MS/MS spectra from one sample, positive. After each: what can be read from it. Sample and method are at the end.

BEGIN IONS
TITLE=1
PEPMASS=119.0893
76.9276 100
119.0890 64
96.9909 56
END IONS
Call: Ion formula probably C6H15S+. This scan alone may not settle the call. RT = 94 s

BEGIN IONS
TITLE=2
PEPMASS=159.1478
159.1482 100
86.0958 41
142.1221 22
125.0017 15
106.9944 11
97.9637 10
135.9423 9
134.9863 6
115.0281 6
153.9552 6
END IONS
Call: Mass differences fit NH3 to 142.1221. Small ions: 86.0958 C5H12N+. No formula scored well. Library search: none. RT = 115 s

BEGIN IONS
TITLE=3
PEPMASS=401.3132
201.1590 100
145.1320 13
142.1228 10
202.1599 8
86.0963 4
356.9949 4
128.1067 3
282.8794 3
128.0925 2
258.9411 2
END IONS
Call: Ion formula probably C20H41N4O4+. This ion alone may not settle the call. Confidence 0.61. RT = 118 s.
Assigned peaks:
  m/z 86.0963 C5H12N+
  m/z 142.1228 C8H16NO+
  m/z 201.1590 C10H21N2O2+

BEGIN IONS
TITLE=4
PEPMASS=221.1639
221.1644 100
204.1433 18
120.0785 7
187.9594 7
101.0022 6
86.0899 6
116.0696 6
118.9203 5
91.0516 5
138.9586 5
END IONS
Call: Ion formula probably C13H21N2O+. This scan alone may not settle the call. RT = 128 s

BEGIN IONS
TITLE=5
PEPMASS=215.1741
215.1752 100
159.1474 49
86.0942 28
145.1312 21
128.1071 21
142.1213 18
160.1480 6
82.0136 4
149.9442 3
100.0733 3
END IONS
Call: Ion formula probably C11H23N2O2+. This scan alone may not settle the call. RT = 138 s

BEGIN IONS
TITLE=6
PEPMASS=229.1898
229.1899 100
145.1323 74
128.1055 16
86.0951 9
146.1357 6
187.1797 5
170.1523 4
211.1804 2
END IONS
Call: Ion formula probably C12H25N2O2+. This scan alone may not settle the call. Confidence 0.74. RT = 162 s.
Assigned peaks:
  m/z 145.1323 C7H17N2O+ loss of C5H8O
  m/z 187.1797 C10H23N2O+ loss of C2H2O
  m/z 229.1899 C12H25N2O2+ precursor
Ranked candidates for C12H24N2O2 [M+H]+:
  CCCCC(=O)NCCCCCNC(C)=O (in silico), p=0.06
  CC(=O)NCCCCCNC(=O)CC(C)C (in silico), p=0.04
  not listed, p=0.90

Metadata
Organism: Homo sapiens
MS platform: maXis impact HD
Study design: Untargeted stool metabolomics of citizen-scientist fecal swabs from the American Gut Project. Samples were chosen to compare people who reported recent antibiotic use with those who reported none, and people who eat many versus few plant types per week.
Material: stool (fecal swab)
Extract: 90% ethanol-water
Method: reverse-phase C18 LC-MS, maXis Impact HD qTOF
Project: American Gut Phase 1 - Metabolomics
